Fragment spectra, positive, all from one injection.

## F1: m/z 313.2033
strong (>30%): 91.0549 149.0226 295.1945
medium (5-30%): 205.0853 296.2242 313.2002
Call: Neutral losses: H2O to 295.1945. By mass alone: 91.0549 C7H7+. Elutes at 138 s.

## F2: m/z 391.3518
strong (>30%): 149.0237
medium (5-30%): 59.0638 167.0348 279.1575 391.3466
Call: The ion is C21H47N2O4+. This ion alone may not settle the call. Elutes at 138 s.

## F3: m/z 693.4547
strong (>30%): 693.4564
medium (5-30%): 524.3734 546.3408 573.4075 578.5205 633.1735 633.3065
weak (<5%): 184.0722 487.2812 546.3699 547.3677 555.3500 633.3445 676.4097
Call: Ion formula probably C34H70KO11+. This ion alone may not settle the call. Elutes at 142 s.

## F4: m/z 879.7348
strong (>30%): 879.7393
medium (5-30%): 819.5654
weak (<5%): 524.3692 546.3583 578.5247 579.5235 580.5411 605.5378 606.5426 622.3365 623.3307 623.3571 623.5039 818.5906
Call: Ion formula probably C52H99N2O8+. This ion alone may not settle the call. Elutes at 142 s.

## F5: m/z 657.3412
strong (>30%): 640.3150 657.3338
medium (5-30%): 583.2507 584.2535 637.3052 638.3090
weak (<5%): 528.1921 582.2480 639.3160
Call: Neutral losses: NH3 to 640.3150. Candidate ion formulas, none certain: C41H45N4O4+, score 0.16; C28H53N2O15+, score 0.14. Elutes at 159 s.

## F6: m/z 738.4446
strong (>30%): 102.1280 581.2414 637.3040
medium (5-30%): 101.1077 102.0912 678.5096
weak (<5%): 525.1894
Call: By mass alone: 102.1280 C6H16N+, 101.1077 C5H13N2+. Elutes at 162 s.

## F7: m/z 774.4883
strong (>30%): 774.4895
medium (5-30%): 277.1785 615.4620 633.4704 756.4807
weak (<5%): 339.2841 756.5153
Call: Neutral losses: H2O to 756.4807, C2H8NO4P to 633.4704. Elutes at 172 s.

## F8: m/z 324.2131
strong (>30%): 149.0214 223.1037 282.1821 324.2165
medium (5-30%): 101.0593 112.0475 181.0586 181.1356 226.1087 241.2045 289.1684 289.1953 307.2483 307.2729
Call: No annotation. Elutes at 176 s.

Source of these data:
Sample origin: Mus musculus
Method: QTOF positive mode
Genotype: knockout
Medium: high fat diet for 10 weeks
Material: liver
Data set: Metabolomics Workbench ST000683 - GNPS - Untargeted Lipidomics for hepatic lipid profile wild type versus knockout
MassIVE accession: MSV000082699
